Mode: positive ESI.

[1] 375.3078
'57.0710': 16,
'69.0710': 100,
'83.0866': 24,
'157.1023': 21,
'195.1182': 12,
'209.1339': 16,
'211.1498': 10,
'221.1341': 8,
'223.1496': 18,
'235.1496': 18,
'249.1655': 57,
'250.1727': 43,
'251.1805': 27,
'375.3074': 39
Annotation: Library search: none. No confident formula. Fragments with one fitting formula: 157.1023 C12H13+, 83.0866 C6H11+, 69.0710 C5H9+, 57.0710 C4H9+. Observed at 481 s.

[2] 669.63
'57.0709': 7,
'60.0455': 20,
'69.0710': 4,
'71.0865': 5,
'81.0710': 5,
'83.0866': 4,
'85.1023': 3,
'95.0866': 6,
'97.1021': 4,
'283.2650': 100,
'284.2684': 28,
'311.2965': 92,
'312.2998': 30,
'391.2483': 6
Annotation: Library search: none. No confident formula. Fragments with one fitting formula: 95.0866 C7H11+, 71.0865 C5H11+, 60.0455 C2H6NO+, 57.0709 C4H9+. Observed at 481 s.

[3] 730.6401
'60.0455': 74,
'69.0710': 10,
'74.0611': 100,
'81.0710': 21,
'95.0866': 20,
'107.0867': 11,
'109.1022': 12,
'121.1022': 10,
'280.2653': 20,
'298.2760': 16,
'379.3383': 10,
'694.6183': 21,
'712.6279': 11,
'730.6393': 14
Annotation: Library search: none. No confident formula. Fragments with one fitting formula: 109.1022 C8H13+, 107.0867 C8H11+, 95.0866 C7H11+, 81.0710 C6H9+, 74.0611 C3H8NO+, 69.0710 C5H9+, 60.0455 C2H6NO+. Observed at 482 s.

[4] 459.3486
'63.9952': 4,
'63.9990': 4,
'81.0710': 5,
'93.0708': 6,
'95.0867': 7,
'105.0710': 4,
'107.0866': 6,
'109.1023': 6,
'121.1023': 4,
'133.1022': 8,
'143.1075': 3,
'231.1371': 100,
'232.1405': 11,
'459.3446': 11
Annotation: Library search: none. No confident formula. Fragments with one fitting formula: 109.1023 C8H13+, 107.0866 C8H11+, 95.0867 C7H11+, 93.0708 C7H9+, 81.0710 C6H9+. Observed at 481 s.

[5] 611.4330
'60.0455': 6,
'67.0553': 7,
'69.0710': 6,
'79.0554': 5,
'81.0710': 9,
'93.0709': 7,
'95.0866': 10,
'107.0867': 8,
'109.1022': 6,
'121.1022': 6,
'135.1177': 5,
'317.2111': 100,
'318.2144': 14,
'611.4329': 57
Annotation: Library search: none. No confident formula. Fragments with one fitting formula: 109.1022 C8H13+, 107.0867 C8H11+, 95.0866 C7H11+, 93.0709 C7H9+, 81.0710 C6H9+, 69.0710 C5H9+, 67.0553 C5H7+, 60.0455 C2H6NO+. Observed at 483 s.

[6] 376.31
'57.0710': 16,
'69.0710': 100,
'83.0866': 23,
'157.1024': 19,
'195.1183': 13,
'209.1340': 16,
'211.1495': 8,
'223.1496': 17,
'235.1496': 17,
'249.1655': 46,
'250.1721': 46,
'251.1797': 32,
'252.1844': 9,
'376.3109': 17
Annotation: Best ion formula, uncertain: C28H39+. What was isolated is the M+1 isotope of that ion. (p = 0.69). Observed at 482 s.

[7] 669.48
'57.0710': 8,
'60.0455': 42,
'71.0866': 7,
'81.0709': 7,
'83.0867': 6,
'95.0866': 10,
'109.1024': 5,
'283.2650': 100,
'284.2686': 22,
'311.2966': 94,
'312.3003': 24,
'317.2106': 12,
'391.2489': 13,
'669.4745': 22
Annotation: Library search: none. No confident formula. Fragments with one fitting formula: 95.0866 C7H11+, 83.0867 C6H11+, 81.0709 C6H9+, 71.0866 C5H11+, 60.0455 C2H6NO+, 57.0710 C4H9+. Observed at 484 s.

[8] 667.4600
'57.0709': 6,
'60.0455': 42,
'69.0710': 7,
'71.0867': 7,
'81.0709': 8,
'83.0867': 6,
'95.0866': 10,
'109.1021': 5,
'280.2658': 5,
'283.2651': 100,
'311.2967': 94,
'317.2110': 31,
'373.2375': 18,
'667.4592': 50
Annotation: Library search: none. No confident formula. Fragments with one fitting formula: 109.1021 C8H13+, 95.0866 C7H11+, 83.0867 C6H11+, 81.0709 C6H9+, 71.0867 C5H11+, 69.0710 C5H9+, 60.0455 C2H6NO+, 57.0709 C4H9+. Observed at 484 s.

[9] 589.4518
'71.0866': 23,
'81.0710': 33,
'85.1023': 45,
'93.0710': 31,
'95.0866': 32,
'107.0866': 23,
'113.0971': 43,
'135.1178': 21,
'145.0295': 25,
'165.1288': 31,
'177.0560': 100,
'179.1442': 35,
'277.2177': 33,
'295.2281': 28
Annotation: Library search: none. No confident formula. Fragments with one fitting formula: 165.1288 C11H17O+, 107.0866 C8H11+, 95.0866 C7H11+, 93.0710 C7H9+, 85.1023 C6H13+, 81.0710 C6H9+, 71.0866 C5H11+. Observed at 484 s.

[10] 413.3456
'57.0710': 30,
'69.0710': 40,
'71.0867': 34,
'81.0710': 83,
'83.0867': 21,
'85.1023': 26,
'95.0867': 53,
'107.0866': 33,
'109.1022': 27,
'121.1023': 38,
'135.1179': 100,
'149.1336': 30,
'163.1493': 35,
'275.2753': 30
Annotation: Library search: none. No confident formula. Fragments with one fitting formula: 163.1493 C12H19+, 149.1336 C11H17+, 109.1022 C8H13+, 107.0866 C8H11+, 95.0867 C7H11+, 85.1023 C6H13+, 83.0867 C6H11+, 81.0710 C6H9+, 71.0867 C5H11+, 69.0710 C5H9+, 57.0710 C4H9+. Observed at 486 s.

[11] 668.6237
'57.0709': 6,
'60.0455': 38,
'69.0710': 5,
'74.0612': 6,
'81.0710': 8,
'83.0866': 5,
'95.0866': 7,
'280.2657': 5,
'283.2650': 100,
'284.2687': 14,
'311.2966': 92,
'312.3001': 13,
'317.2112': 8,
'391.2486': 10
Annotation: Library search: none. No confident formula. Fragments with one fitting formula: 95.0866 C7H11+, 81.0710 C6H9+, 74.0612 C3H8NO+, 60.0455 C2H6NO+, 57.0709 C4H9+. Observed at 484 s.

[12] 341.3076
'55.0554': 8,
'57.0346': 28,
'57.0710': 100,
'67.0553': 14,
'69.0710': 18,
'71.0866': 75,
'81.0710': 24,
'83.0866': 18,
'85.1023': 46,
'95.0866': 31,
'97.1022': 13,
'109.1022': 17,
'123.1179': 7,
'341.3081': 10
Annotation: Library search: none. No confident formula. Fragments with one fitting formula: 109.1022 C8H13+, 97.1022 C7H13+, 95.0866 C7H11+, 85.1023 C6H13+, 83.0866 C6H11+, 81.0710 C6H9+, 71.0866 C5H11+, 69.0710 C5H9+, 67.0553 C5H7+, 57.0710 C4H9+, 57.0346 C3H5O+, 55.0554 C4H7+. Observed at 482 s.

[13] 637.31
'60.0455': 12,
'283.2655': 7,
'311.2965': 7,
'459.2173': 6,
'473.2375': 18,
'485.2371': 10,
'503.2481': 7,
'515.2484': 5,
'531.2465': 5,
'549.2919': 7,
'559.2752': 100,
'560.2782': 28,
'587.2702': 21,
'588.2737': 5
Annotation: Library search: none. No confident formula. Fragments with one fitting formula: 60.0455 C2H6NO+. Observed at 484 s.

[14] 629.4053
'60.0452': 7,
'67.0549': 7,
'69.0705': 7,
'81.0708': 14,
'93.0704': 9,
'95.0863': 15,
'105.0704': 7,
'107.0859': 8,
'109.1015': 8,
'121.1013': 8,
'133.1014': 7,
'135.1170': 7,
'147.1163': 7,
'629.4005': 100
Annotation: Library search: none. No confident formula. Fragments with one fitting formula: 109.1015 C8H13+, 107.0859 C8H11+, 105.0704 C8H9+, 95.0863 C7H11+, 93.0704 C7H9+, 81.0708 C6H9+, 69.0705 C5H9+, 67.0549 C5H7+, 60.0452 C2H6NO+. Observed at 488 s.

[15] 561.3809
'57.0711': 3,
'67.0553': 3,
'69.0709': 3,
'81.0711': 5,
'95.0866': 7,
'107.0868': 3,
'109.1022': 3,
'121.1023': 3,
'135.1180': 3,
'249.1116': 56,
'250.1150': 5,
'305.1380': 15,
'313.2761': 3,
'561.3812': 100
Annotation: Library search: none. No confident formula. Fragments with one fitting formula: 109.1022 C8H13+, 107.0868 C8H11+, 95.0866 C7H11+, 81.0711 C6H9+, 69.0709 C5H9+, 57.0711 C4H9+. Observed at 487 s.

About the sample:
Organism or sample type: Euphorbiaceae
Instrument: Q-Exactive Plus
Preparation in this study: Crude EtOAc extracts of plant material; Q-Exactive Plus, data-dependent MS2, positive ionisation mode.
Setting: New Caledonia
Extract: ethyl acetate
Method: Q-Exactive Plus, ddMS2, positive mode
Material: plant crude extract
Data set: New Caledonian Euphorbiaceae part1
